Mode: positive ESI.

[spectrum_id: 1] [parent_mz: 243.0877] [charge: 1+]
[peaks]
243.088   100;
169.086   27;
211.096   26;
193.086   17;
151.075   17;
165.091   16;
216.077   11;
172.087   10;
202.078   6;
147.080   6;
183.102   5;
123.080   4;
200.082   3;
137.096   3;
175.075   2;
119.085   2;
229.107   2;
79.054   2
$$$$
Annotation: Composition C12H11N4O2+; not identified further. RT 292 s.

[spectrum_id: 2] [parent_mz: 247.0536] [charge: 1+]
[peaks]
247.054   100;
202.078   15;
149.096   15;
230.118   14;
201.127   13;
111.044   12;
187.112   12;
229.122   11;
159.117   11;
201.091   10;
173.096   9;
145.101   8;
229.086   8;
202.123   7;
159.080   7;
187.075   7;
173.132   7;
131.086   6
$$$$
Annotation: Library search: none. No formula scored well. Low-mass fragments fit 131.086 C10H11+. RT 292 s.

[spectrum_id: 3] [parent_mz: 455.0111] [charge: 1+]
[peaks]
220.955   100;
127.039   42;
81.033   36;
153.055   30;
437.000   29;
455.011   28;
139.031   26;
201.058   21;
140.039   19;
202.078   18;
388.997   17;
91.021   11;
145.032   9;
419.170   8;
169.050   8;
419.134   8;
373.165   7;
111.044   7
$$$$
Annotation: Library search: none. No formula scored well. Neutral losses: H2O to 437.000. Low-mass fragments fit 169.050 C8H9O4+, 153.055 C8H9O3+, 127.039 C6H7O3+, 111.044 C6H7O2+, 81.033 C5H5O+. RT 295 s.

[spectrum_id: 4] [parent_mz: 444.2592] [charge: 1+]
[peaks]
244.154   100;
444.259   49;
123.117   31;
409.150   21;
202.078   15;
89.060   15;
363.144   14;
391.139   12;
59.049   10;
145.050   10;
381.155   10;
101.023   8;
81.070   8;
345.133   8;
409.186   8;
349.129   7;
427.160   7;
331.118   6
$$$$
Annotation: Ion formula probably C22H38NO8+. This spectrum alone may not be enough to confirm it. Confidence 0.65. RT 296 s.
Peaks:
59.049 C3H7O+
81.070 C6H9+
89.060 C4H9O2+
101.023 C4H5O3+
145.050 C6H9O4+
244.154 C12H22NO4+
444.259 precursor

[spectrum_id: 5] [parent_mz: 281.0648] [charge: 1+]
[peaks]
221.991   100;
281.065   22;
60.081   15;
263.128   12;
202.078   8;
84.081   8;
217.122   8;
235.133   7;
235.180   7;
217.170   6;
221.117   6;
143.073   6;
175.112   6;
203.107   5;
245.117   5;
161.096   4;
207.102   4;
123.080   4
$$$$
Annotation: Likely formula C13H18BrN2 ([M]+, ion C13H18BrN2+). Confidence 0.80. RT 297 s.
Peaks:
60.081 C3H10N+
84.081 C5H10N+
221.991 C10H9BrN+ (loss of C3H9N)
281.065 precursor
Chance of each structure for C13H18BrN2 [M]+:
13% 2-(5-bromo-1H-indol-3-yl)ethyl-trimethylazanium, C[N+](C)(C)CCc1c[nH]c2ccc(Br)cc12
5% C[N+](C)(C)CCc1c[nH]c2cc(Br)ccc12 (in silico)
82% not listed

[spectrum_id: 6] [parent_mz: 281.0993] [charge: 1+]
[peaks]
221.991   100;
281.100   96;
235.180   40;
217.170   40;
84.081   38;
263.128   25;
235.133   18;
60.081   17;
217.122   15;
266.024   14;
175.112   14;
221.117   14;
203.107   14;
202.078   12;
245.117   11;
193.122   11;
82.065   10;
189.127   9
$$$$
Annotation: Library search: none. No formula scored well. Low-mass fragments fit 84.081 C5H10N+, 82.065 C5H8N+, 60.081 C3H10N+. RT 298 s.

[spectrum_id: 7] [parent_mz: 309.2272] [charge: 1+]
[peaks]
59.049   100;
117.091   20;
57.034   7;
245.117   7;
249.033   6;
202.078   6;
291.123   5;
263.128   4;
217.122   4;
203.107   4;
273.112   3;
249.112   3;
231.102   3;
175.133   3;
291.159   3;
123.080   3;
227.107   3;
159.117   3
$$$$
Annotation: Likely formula C15H32O6 ([M+H]+, ion C15H33O6+). Class: Organooxygen compounds. This scan alone may not settle the call. Confidence 0.86. RT 299 s.
Peaks:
57.034 C3H5O+
59.049 C3H7O+
117.091 C6H13O2+
Chance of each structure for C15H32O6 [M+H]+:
22% PPG (5), CC(O)COC(C)COC(C)COC(C)COC(C)CO
78% not listed

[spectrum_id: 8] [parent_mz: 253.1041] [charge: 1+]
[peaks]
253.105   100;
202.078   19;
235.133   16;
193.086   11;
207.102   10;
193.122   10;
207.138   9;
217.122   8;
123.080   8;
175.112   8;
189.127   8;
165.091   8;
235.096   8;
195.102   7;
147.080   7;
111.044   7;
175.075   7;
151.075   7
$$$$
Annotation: Ion formula probably C11H18NaO5+. This scan alone may not settle the call. Confidence 0.56. RT 301 s.
Peaks:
111.044 C6H7O2+
147.080 C10H11O+
151.075 C9H11O2+
165.091 C10H13O2+ (loss of CH5NaO3)
175.075 C11H11O2+ (loss of H7NaO3)
193.086 C11H13O3+ (loss of H5NaO2)
195.102 C11H15O3+ (loss of H3NaO2)
253.105 precursor

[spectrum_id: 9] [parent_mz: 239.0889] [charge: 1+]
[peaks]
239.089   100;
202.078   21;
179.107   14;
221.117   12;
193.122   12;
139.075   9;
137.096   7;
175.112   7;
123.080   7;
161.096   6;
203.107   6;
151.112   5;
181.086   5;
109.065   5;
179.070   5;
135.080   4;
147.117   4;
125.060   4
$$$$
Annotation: Ion formula probably C10H16NaO5+. Confidence 0.65. RT 306 s.
Peaks:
109.065 C7H9O+
125.060 C7H9O2+
135.080 C9H11O+
139.075 C8H11O2+
179.070 C10H11O3+ (loss of H5NaO2)
181.086 C10H13O3+ (loss of H3NaO2)
239.089 precursor

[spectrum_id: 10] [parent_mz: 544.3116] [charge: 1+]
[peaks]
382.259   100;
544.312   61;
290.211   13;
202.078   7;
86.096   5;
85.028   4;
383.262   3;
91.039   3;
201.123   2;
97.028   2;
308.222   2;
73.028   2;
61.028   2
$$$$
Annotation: Ion formula probably C27H46NO10+. Confidence 0.68. RT 306 s.
Peaks:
86.096 C5H12N+
290.211 C18H28NO2+
382.259 C21H36NO5+
544.312 precursor

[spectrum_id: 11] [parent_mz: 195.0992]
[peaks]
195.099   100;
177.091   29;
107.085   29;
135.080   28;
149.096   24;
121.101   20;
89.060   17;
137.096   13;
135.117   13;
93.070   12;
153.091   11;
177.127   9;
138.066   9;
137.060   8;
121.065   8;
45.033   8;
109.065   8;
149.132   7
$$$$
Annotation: Ion formula probably C9H16NaO3+. Confidence 0.59. RT 307 s.
Peaks:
45.033 C2H5O+
89.060 C4H9O2+
93.070 C7H9+
107.085 C8H11+ (loss of CH5NaO3)
109.065 C7H9O+ (loss of C2H7NaO2)
121.065 C8H9O+ (loss of CH7NaO2)
135.080 C9H11O+ (loss of H5NaO2)
153.091 C9H13O2+ (loss of H3NaO)
195.099 precursor

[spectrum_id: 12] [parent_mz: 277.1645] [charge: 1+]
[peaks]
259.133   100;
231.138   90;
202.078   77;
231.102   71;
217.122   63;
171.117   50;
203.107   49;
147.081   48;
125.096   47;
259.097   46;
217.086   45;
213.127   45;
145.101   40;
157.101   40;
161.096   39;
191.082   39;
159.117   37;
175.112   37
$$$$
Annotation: Composition C13H25O6+; not identified further. This scan alone may not settle the call. RT 309 s.

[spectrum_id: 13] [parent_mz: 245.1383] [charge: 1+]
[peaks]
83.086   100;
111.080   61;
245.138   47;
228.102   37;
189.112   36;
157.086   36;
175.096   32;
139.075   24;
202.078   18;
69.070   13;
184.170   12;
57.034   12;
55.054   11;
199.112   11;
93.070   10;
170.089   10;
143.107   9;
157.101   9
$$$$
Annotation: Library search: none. No formula scored well. Neutral losses: C6H10O5 to 83.086. Low-mass fragments fit 157.086 C8H13O3+, 143.107 C8H15O2+, 139.075 C8H11O2+, 111.080 C7H11O+, 93.070 C7H9+, 83.086 C6H11+, 69.070 C5H9+, 57.034 C3H5O+, 55.054 C4H7+. RT 310 s.

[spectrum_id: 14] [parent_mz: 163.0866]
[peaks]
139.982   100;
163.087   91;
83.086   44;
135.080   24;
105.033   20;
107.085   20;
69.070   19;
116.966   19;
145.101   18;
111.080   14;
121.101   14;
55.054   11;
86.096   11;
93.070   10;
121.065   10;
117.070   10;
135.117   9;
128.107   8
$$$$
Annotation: Ion formula probably C9H11N2O+. RT 311 s.

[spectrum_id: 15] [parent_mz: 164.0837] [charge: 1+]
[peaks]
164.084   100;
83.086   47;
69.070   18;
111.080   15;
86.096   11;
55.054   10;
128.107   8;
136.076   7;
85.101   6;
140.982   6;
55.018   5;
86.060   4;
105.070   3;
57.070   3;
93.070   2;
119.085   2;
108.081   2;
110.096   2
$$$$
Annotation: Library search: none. No formula scored well. Neutral losses: HCl to 128.107. Low-mass fragments fit 136.076 C8H10NO+, 128.107 C7H14NO+, 119.085 C9H11+, 111.080 C7H11O+, 105.070 C8H9+, 93.070 C7H9+, 86.096 C5H12N+, 86.060 C4H8NO+, 85.101 C6H13+, 83.086 C6H11+, 69.070 C5H9+, 57.070 C4H9+, 55.054 C4H7+, 55.018 C3H3O+. RT 312 s.

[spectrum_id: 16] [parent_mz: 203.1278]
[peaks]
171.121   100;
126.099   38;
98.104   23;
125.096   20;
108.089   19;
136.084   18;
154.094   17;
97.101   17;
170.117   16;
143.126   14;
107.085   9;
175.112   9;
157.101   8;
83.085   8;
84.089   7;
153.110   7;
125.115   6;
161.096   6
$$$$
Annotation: Composition C10H19O4+; not identified further. Some main peaks are unassigned, so the spectrum may be mixed. RT 312 s.

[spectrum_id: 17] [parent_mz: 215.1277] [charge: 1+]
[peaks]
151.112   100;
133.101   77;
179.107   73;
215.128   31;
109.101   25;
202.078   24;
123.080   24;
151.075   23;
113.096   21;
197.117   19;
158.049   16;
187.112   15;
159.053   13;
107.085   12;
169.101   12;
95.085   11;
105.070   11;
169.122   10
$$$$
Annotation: A weak lead: FA 11:2;O2, C11H18O4, [M+H]+. Confidence 0.56. RT 313 s.
Peaks:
95.085 C7H11+
105.070 C8H9+
107.085 C8H11+
109.101 C8H13+
113.096 C7H13O+
133.101 C10H13+ (loss of CH6O4)
151.075 C9H11O2+ (loss of C2H8O2)
151.112 C10H15O+ (loss of CH2O2 + H2O)
169.122 C10H17O2+ (loss of CH2O2)
179.107 C11H15O2+ (loss of 2 H2O)
197.117 C11H17O3+ (loss of H2O)
215.128 precursor

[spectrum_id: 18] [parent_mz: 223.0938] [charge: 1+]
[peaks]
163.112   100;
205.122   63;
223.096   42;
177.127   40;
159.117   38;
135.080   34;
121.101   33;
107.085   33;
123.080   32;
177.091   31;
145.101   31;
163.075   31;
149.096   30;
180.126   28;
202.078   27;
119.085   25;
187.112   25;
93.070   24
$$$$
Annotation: Likely formula C10H16O4 ([M+Na]+, ion C10H16NaO4+). Confidence 0.74. RT 315 s.
Peaks:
93.070 C7H9+
107.085 C8H11+
119.085 C9H11+
135.080 C9H11O+ (loss of CH5NaO3)
149.096 C10H13O+ (loss of H3NaO3)
163.075 C10H11O2+ (loss of H5NaO2)
223.096 precursor

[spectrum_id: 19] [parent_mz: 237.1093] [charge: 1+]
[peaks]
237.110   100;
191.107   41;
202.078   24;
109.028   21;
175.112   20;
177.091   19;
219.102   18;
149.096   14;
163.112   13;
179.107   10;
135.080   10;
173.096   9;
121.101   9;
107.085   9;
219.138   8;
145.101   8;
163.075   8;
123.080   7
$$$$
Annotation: Likely formula C11H18O4 ([M+Na]+, ion C11H18NaO4+). Another ion of the same compound would help confirm this. Confidence 0.70. RT 318 s.
Peaks:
107.085 C8H11+
109.028 C6H5O2+
135.080 C9H11O+
145.101 C11H13+ (loss of H5NaO4)
149.096 C10H13O+ (loss of CH5NaO3)
163.075 C10H11O2+ (loss of CH7NaO2)
163.112 C11H15O+ (loss of H3NaO3)
177.091 C11H13O2+ (loss of H5NaO2)
179.107 C11H15O2+ (loss of H3NaO2)
237.110 precursor

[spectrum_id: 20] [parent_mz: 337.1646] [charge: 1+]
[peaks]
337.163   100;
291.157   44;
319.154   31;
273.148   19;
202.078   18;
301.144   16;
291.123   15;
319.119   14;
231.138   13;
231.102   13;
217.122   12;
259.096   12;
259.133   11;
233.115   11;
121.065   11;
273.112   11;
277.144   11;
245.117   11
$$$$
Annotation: Likely formula C18H24O6 ([M+H]+, ion C18H25O6+). Confidence 0.92. RT 319 s.
Peaks:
121.065 C8H9O+
217.122 C14H17O2+
231.102 C14H15O3+
231.138 C15H19O2+
245.117 C15H17O3+ (loss of C3H8O3)
259.096 C15H15O4+ (loss of C3H10O2)
259.133 C16H19O3+ (loss of C2H6O3)
273.112 C16H17O4+ (loss of C2H8O2)
273.148 C17H21O3+ (loss of CH2O2 + H2O)
277.144 C16H21O4+ (loss of C2H4O2)
291.123 C16H19O5+ (loss of C2H6O)
301.144 C18H21O4+ (loss of 2 H2O)
319.154 C18H23O5+ (loss of H2O)
337.163 precursor

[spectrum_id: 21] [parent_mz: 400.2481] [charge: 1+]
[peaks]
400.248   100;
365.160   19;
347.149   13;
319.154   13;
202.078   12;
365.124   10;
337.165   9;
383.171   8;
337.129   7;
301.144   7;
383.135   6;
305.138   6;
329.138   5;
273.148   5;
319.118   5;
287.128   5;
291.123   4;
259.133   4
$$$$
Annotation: Ion formula probably C24H34NO4+. This scan alone may not settle the call. RT 320 s.

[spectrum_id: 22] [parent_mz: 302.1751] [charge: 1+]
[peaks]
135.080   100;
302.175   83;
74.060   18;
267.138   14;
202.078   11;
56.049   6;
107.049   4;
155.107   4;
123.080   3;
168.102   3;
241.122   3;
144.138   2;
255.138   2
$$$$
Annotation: Tentatively 4-[2-[4-(3-amino-2-hydroxypropoxy)phenyl]propan-2-yl]phenol, CC(C)(c1ccc(O)cc1)c1ccc(OCC(O)CN)cc1 or a related isomer (C18H23NO3, [M+H]+). Class: Benzene and substituted derivatives. Confidence 0.52. RT 321 s.
Peaks:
56.049 C3H6N+
74.060 C3H8NO+
135.080 C9H11O+
267.138 C18H19O2+ (loss of H2O + NH3)
302.175 precursor
Chance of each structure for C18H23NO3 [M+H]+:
42% 4-[2-[4-(3-amino-2-hydroxypropoxy)phenyl]propan-2-yl]phenol, CC(C)(c1ccc(O)cc1)c1ccc(OCC(O)CN)cc1
58% not listed

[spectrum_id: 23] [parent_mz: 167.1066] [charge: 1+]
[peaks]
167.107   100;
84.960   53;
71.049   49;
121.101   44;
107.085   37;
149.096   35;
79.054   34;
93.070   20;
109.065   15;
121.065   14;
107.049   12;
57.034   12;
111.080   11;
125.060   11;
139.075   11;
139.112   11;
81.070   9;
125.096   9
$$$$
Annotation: Composition C10H15O2+; not identified further. Confidence 1.00. RT 323 s.
Peaks:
57.034 C3H5O+
71.049 C4H7O+ (loss of C6H8O)
79.054 C6H7+ (loss of C4H8O2)
81.070 C6H9+ (loss of C4H6O2)
93.070 C7H9+ (loss of C3H6O2)
107.049 C7H7O+ (loss of C3H8O)
107.085 C8H11+ (loss of C2H4O2)
109.065 C7H9O+ (loss of C3H6O)
111.080 C7H11O+ (loss of C3H4O)
121.065 C8H9O+ (loss of C2H6O)
125.060 C7H9O2+ (loss of C3H6)
125.096 C8H13O+ (loss of C2H2O)
139.075 C8H11O2+ (loss of C2H4)
139.112 C9H15O+ (loss of CO)
149.096 C10H13O+ (loss of H2O)
167.107 precursor

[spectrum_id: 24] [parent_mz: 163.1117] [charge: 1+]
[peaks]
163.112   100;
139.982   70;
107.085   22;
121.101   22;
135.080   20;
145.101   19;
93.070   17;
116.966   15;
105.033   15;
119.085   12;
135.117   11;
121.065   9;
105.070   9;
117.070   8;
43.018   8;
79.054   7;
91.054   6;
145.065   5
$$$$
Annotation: Ion formula probably C11H15O+. Confidence 0.84. RT 324 s.
Peaks:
43.018 C2H3O+
79.054 C6H7+ (loss of C5H8O)
91.054 C7H7+ (loss of C4H8O)
93.070 C7H9+ (loss of C4H6O)
105.033 C7H5O+ (loss of C4H10)
105.070 C8H9+ (loss of C3H6O)
107.085 C8H11+ (loss of C3H4O)
117.070 C9H9+ (loss of C2H6O)
119.085 C9H11+ (loss of C2H4O)
121.065 C8H9O+ (loss of C3H6)
135.080 C9H11O+ (loss of C2H4)
135.117 C10H15+ (loss of CO)
145.101 C11H13+ (loss of H2O)
163.112 precursor

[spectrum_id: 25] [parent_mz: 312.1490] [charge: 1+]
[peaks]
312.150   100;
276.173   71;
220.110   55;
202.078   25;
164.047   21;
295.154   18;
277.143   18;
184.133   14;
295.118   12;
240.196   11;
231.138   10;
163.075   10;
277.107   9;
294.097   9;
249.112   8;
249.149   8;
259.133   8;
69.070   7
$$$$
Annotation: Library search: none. No formula scored well. Neutral losses: HCl to 276.173. Low-mass fragments fit 69.070 C5H9+. RT 330 s.

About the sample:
Source given for the study: environmental samples
Preparation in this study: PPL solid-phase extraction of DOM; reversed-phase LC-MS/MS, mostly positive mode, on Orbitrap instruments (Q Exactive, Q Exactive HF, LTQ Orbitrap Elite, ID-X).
Run details: extract: PPL solid-phase extraction; method: laboratory 19; material: algae extract 45% in marine DOM
Data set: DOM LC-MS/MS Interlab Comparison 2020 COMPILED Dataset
